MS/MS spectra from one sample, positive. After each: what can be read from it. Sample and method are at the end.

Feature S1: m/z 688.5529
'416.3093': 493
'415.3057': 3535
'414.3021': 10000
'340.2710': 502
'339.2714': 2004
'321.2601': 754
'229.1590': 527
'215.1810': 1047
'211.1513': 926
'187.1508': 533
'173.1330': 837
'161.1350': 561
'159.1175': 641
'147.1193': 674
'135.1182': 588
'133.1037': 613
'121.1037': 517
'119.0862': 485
Tentatively CCCCCCCCCCCCCCCC(=O)OC1CCC2(C)C(CCC3C2CC(O)C2(C)C(C(C)CCC(=O)NCC(=O)O)CCC32)C1 or a related isomer (C42H73NO6, [M+H]+). Likely class: Steroids and steroid derivatives. Estimated probability 0.52. Eluted at 525 s.
Peak formulas, by exact mass: 119.0862: C9H11+ | 135.1182: C10H15+ | 159.1175: C12H15+ | 173.1330: C13H17+ | 215.1810: C16H23+ | 229.1590: C16H21O+ | 321.2601: C24H33+ | 339.2714: C24H35O+ | 414.3021: C26H40NO3+
Chance of each structure for C42H73NO6 [M+H]+: CCCCCCCCCCCCCCCC(=O)OC1CCC2(C)C(CCC3C2CC(O)C2(C)C(C(C)CCC(=O)NCC(=O)O)CCC32)C1 38% | CCCCCCCCCCCCCCCC(=O)OC1CC2C(CCC3CC(O)CCC32C)C2CCC(C(C)CCC(=O)NCC(=O)O)C12C (in silico) 7% | CCCCCCCCCCCCCCCC(=O)OC1CC2CC(O)CCC2(C)C2CCC3(C)C(C(C)CCC(=O)NCC(=O)O)CCC3C12 (in silico) 3% | not listed 52%

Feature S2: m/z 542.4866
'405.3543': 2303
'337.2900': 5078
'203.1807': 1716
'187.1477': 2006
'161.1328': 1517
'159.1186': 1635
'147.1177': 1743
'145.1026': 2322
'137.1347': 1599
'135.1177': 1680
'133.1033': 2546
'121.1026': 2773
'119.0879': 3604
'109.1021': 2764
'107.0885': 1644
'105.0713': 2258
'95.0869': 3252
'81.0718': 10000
Small ions: 161.1328 C12H17+, 159.1186 C12H15+, 147.1177 C11H15+, 145.1026 C11H13+, 135.1177 C10H15+, 121.1026 C9H13+, 109.1021 C8H13+, 105.0713 C8H9+, 95.0869 C7H11+. Eluted at 526 s.

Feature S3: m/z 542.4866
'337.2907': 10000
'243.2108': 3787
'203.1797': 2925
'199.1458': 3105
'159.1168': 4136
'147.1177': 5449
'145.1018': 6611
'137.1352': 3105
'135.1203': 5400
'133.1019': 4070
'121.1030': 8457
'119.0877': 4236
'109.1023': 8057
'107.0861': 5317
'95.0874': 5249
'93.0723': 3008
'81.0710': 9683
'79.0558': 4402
Small ions: 147.1177 C11H15+, 145.1018 C11H13+, 133.1019 C10H13+, 109.1023 C8H13+, 107.0861 C8H11+, 81.0710 C6H9+. Eluted at 527 s.

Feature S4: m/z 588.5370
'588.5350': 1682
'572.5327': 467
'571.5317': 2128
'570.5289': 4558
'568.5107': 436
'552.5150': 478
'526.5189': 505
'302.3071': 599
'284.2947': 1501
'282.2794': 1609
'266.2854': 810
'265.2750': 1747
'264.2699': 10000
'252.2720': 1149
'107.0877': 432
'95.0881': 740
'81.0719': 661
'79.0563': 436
Precursor loses H2O to 570.5289. Formula candidates: C38H70NO3+ (49% of fragment height). If right, neutral C38H69NO3, [M+H]+. If C38H70NO3+: fragment formulas: 570.5289 C38H68NO2+, 552.5150 C38H66NO+, 302.3071 C18H40NO2+, 282.2794 C18H36NO+, 266.2854 C18H36N+, 264.2699 C18H34N+. Eluted at 527 s.

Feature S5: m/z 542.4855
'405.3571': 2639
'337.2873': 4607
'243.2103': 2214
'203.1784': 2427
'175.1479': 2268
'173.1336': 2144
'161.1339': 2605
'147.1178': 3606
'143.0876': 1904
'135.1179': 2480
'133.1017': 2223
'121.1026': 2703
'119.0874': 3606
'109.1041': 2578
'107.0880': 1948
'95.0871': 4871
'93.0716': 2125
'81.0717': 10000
Small ions: 173.1336 C13H17+, 161.1339 C12H17+, 147.1178 C11H15+, 135.1179 C10H15+, 133.1017 C10H13+, 121.1026 C9H13+. Eluted at 528 s.

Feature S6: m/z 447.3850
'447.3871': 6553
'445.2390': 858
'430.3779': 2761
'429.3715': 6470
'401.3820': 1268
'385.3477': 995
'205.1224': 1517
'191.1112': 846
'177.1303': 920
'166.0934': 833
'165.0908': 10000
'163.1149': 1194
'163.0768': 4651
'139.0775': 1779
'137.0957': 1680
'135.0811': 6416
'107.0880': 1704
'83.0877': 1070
Ion formula C29H51O3+; adduct and structure open. This scan alone may not settle the call. Eluted at 528 s.

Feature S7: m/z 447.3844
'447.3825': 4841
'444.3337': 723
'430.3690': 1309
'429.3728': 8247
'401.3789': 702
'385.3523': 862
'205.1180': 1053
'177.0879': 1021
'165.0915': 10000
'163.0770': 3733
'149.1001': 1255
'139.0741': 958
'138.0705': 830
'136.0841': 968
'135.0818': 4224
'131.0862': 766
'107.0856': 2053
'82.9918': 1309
C29H51O3+; most likely C29H50O3 as [M+H]+. No structure assigned. Likely class: Prenol lipids. Estimated probability 0.82. Eluted at 529 s.
Peak formulas, by exact mass: 107.0856: C8H11+ | 131.0862: C10H11+ | 135.0818: C9H11O+ | 163.0770: C10H11O2+ | 165.0915: C10H13O2+ | 401.3789: C28H49O+ loss of CH2O2 | 429.3728: C29H49O2+ loss of H2O | 447.3825: C29H51O3+ (precursor)
Chance of each structure for C29H50O3 [M+H]+: Tocopherylquinone, CC1=C(C)C(=O)C(CCC(C)(O)CCCC(C)CCCC(C)CCCC(C)C)=C(C)C1=O 50% | CC1=C(C)C(=O)C2(CCC(C)CCCC(C)CCCC(C)CCCC(C)C)OC2(C)C1=O 6% | CC1=C(C)C2=C(CCC(C)(CCCC(C)CCCC(C)CCCC(C)C)O2)C(C)(O)C1=O 6% | Cc1c(O)c(C)c2c(c1CO)OC(C)(CCCC(C)CCCC(C)CCCC(C)C)CC2 5% | CC1=C(C)C(C)(O)C(=O)C2=C1OC(C)(CCCC(C)CCCC(C)CCCC(C)C)CC2 4% | not listed 29%

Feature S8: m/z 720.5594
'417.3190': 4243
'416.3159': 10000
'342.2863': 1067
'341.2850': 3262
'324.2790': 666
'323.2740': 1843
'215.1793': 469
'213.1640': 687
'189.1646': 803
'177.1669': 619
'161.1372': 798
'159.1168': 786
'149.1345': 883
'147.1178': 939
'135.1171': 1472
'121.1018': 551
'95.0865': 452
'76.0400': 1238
Tentatively CCC=CCC=CCC=CCC=CCCCCCCC(=O)OC1CCC2(C)C(CCC3C2CCC2(C)C(C(C)CCC(=O)NCC(=O)O)CCC32)C1 or a related isomer (C46H73NO5, [M+H]+). Likely class: Steroids and steroid derivatives. Estimated probability 0.51. Eluted at 530 s.
Peak formulas, by exact mass: 76.0400: C2H6NO2+ | 95.0865: C7H11+ | 121.1018: C9H13+ | 135.1171: C10H15+ | 147.1178: C11H15+ | 159.1168: C12H15+ | 189.1646: C14H21+ | 213.1640: C16H21+ | 323.2740: C24H35+ | 341.2850: C24H37O+ | 416.3159: C26H42NO3+
Chance of each structure for C46H73NO5 [M+H]+: CCC=CCC=CCC=CCC=CCCCCCCC(=O)OC1CCC2(C)C(CCC3C2CCC2(C)C(C(C)CCC(=O)NCC(=O)O)CCC32)C1 51% | not listed 49%

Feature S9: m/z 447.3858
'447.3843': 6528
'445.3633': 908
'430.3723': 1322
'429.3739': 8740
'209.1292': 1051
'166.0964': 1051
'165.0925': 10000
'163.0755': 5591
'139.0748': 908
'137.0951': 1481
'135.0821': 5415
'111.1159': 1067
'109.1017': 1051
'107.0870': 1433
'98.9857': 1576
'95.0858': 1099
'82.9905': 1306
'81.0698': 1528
Best ion formula, uncertain: C29H51O3+. Likely class: Prenol lipids. Estimated probability 0.86. Eluted at 531 s.
Peak formulas, by exact mass: 81.0698: C6H9+ | 95.0858: C7H11+ | 107.0870: C8H11+ | 109.1017: C8H13+ | 135.0821: C9H11O+ | 163.0755: C10H11O2+ | 165.0925: C10H13O2+ | 429.3739: C29H49O2+ loss of H2O | 447.3843: C29H51O3+ (precursor)
Chance of each structure for C29H50O3 [M+H]+: Tocopherylquinone, CC1=C(C)C(=O)C(CCC(C)(O)CCCC(C)CCCC(C)CCCC(C)C)=C(C)C1=O 47% | Cc1c(O)c(C)c2c(c1CO)OC(C)(CCCC(C)CCCC(C)CCCC(C)C)CC2 4% | 13-hydroxy-alpha-tocopherol, Cc1c(C)c2c(c(C)c1O)CCC(C)(CCCC(C)CCCC(C)CCCC(C)CO)O2 4% | not listed 45%

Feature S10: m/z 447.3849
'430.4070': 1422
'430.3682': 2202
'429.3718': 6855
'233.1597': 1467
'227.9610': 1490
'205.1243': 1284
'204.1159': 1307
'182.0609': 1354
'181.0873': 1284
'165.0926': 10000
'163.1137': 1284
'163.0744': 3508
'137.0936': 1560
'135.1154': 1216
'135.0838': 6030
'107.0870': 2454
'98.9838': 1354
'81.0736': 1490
Small ions: 107.0870 C8H11+. Eluted at 532 s.

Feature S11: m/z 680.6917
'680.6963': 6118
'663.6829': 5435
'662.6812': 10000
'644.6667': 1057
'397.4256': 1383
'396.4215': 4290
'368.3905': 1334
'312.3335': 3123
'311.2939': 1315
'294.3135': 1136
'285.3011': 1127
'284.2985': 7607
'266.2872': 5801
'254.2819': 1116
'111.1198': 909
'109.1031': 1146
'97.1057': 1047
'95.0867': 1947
Precursor loses H2O to 662.6812. Small ions: 95.0867 C7H11+. Eluted at 533 s.

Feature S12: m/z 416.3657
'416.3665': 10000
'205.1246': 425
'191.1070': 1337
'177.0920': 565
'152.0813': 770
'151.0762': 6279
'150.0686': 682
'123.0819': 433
Small ions: 123.0819 C8H11O+. Formula candidates: C24H51NO2P+ (65% of fragment height). Eluted at 534 s.

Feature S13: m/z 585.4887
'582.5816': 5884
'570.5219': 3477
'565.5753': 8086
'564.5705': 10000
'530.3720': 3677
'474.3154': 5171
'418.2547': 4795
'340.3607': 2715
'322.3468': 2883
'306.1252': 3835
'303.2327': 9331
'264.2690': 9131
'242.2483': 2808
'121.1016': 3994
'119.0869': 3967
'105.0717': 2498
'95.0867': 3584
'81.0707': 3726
Best ion formula, uncertain: C38H65O4+. Much of the strong signal is not assigned to this ion. Eluted at 534 s.

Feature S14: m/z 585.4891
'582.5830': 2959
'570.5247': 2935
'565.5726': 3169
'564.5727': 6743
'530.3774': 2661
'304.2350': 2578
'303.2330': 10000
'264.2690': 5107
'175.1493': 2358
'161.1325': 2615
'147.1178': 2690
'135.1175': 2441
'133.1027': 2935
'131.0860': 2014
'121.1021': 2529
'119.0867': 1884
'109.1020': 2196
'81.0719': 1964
Best ion formula, uncertain: C38H65O4+. Estimated probability 0.78. Eluted at 535 s.
Peak formulas, by exact mass: 109.1020: C8H13+ | 119.0867: C9H11+ | 121.1021: C9H13+ | 131.0860: C10H11+ | 133.1027: C10H13+ | 135.1175: C10H15+ | 147.1178: C11H15+ | 161.1325: C12H17+ | 175.1493: C13H19+ | 303.2330: C20H31O2+

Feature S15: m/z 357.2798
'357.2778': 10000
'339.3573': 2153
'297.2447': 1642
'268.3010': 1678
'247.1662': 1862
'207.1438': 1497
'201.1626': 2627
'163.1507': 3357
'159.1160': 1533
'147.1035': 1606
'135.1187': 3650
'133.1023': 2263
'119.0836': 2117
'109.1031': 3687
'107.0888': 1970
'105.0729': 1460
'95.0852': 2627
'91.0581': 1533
Small ions: 133.1023 C10H13+, 95.0852 C7H11+. Eluted at 539 s.

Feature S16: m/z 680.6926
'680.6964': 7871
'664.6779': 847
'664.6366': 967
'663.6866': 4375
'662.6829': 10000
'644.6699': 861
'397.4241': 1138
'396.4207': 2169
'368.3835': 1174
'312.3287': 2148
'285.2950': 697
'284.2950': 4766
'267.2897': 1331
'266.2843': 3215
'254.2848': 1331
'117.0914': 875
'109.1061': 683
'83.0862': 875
C44H90NO3+; most likely C44H89NO3 as [M+H]+. No structure assigned. Likely class: Sphingolipids. Estimated probability 0.94. Eluted at 540 s.
Peak formulas, by exact mass: 83.0862: C6H11+ | 117.0914: C6H13O2+ | 254.2848: C17H36N+ | 266.2843: C18H36N+ | 284.2950: C18H38NO+ | 312.3287: C20H42NO+ | 396.4207: C26H54NO+ | 662.6829: C44H88NO2+ loss of H2O | 680.6964: C44H90NO3+ (precursor)

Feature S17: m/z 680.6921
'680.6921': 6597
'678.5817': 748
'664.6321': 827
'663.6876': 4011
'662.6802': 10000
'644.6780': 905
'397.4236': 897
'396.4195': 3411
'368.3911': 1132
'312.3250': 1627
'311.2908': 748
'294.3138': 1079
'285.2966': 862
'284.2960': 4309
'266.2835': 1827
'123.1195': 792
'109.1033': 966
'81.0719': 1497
Best ion formula, uncertain: C44H90NO3+. This scan alone may not settle the call. Eluted at 541 s.

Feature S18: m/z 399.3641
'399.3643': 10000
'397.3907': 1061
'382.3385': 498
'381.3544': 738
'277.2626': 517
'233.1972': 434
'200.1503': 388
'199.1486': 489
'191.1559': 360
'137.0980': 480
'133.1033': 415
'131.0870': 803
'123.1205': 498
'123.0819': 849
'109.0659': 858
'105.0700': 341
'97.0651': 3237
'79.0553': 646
C28H47O+; most likely C28H46O as [M+H]+. No structure assigned. Likely class: Steroids and steroid derivatives. Estimated probability 0.74. Eluted at 542 s.
Peak formulas, by exact mass: 79.0553: C6H7+ | 97.0651: C6H9O+ | 105.0700: C8H9+ | 109.0659: C7H9O+ | 123.0819: C8H11O+ | 131.0870: C10H11+ | 199.1486: C15H19+ | 381.3544: C28H45+ loss of H2O | 399.3643: C28H47O+ (precursor)
Chance of each structure for C28H46O [M+H]+: CCC(C)CCCC(C)C1CCC2C3CCC4=CC(=O)CCC4(C)C3CCC12C 21% | campest-4-en-3-one, CC(C)C(C)CCC(C)C1CCC2C3CCC4=CC(=O)CCC4(C)C3CCC12C 6% | CC(C)CCCC(C)C1CCC2C3C(C)CC4=CC(=O)CCC4(C)C3CCC12C 5% | CCC(CCCC(C)C)C1CCC2C3CCC4=CC(=O)CCC4(C)C3CCC12C 4% | not listed 64%

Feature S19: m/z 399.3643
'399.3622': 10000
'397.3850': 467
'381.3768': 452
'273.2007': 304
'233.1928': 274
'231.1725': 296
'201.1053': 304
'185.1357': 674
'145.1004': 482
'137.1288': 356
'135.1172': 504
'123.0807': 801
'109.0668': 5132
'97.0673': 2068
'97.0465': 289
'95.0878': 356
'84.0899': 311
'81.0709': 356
C28H47O+; most likely C28H46O as [M+H]+. No structure assigned. Eluted at 543 s.

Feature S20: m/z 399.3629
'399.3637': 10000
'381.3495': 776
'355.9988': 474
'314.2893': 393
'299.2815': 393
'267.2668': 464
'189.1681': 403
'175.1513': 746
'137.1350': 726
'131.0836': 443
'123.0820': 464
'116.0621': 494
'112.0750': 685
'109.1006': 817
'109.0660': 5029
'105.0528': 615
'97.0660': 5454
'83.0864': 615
C28H47O+; most likely C28H46O as [M+H]+. No structure assigned. Likely class: Steroids and steroid derivatives. Estimated probability 0.85. Eluted at 544 s.
Peak formulas, by exact mass: 83.0864: C6H11+ | 97.0660: C6H9O+ | 109.0660: C7H9O+ | 123.0820: C8H11O+ | 399.3637: C28H47O+ (precursor)
Chance of each structure for C28H46O [M+H]+: CCC(C)CCCC(C)C1CCC2C3CCC4=CC(=O)CCC4(C)C3CCC12C 31% | campest-4-en-3-one, CC(C)C(C)CCC(C)C1CCC2C3CCC4=CC(=O)CCC4(C)C3CCC12C 11% | CCC(CCCC(C)C)C1CCC2C3CCC4=CC(=O)CCC4(C)C3CCC12C 7% | CC(C)CCCC(C)C1CCC2C3C(C)CC4=CC(=O)CCC4(C)C3CCC12C 5% | CCC(CCCC1CCC2C3CCC4=CC(=O)CCC4(C)C3CCC12C)C(C)C 3% | not listed 43%

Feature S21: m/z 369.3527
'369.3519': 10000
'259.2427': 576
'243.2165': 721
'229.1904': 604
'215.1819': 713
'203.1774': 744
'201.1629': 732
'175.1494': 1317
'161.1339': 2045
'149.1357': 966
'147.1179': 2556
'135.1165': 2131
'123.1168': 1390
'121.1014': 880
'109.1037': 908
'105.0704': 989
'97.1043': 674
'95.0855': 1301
Ion formula C27H45+; adduct and structure open. Eluted at 548 s.

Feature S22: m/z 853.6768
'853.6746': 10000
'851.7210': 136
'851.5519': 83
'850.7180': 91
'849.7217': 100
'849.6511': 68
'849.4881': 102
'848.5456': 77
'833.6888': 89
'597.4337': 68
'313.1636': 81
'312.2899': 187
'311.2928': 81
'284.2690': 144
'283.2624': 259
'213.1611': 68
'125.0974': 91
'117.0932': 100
Small ions: 125.0974 C8H13O+. Eluted at 553 s.

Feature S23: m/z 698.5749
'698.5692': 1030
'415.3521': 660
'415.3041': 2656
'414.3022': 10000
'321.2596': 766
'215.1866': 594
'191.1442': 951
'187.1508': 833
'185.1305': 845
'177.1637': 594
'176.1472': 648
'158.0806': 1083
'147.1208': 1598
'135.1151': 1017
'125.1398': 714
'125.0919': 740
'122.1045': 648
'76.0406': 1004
C44H76NO5+; most likely C44H75NO5 as [M+H]+. No structure assigned. This scan alone may not settle the call. Estimated probability 0.71. Eluted at 556 s.
Peak formulas, by exact mass: 76.0406: C2H6NO2+ | 191.1442: C13H19O+ | 321.2596: C24H33+ | 414.3022: C26H40NO3+ | 698.5692: C44H76NO5+ (precursor)
Chance of each structure for C44H75NO5 [M+H]+: CCCCCCCCC=CCCCCCCCC(=O)OC1CCC2(C)C(CCC3C2CCC2(C)C(C(C)CCC(=O)NCC(=O)O)CCC32)C1 46% | not listed 54%

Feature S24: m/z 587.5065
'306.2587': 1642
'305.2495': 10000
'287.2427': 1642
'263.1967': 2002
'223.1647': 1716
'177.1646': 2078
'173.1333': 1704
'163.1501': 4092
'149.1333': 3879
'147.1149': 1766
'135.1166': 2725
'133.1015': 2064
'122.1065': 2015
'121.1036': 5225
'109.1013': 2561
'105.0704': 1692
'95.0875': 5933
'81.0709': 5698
Best ion formula, uncertain: C38H67O4+. Estimated probability 0.88. Eluted at 557 s.
Peak formulas, by exact mass: 81.0709: C6H9+ | 105.0704: C8H9+ | 109.1013: C8H13+ | 133.1015: C10H13+ | 135.1166: C10H15+ | 149.1333: C11H17+ | 173.1333: C13H17+ | 177.1646: C13H21+ | 305.2495: C20H33O2+ | 306.2587: C20H34O2+•

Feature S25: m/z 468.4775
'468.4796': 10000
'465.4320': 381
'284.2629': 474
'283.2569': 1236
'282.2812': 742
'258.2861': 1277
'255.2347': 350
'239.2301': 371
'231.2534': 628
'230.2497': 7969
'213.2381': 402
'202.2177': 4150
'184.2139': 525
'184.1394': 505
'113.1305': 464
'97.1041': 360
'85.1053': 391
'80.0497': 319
Best ion formula, uncertain: C30H62NO2+. Estimated probability 0.82. Eluted at 561 s.
Peak formulas, by exact mass: 80.0497: C5H6N+ | 202.2177: C12H28NO+ | 230.2497: C14H32NO+ | 255.2347: C16H31O2+ | 282.2812: C18H36NO+ loss of C12H26O | 468.4796: C30H62NO2+ (precursor)

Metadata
Sample origin: Homo sapiens
Instrument: maXis
Preparation in this study: Fecal extracts analysed by untargeted LC-MS/MS on a Bruker maXis qTOF mass spectrometer.
Run details: method: maXis qTOF LC-MS/MS; material: feces; plant types per week: fewer than 5
Study: Feature-Based Molecular Networking Workshop - American Gut subset with metadata for plant consumption
Repository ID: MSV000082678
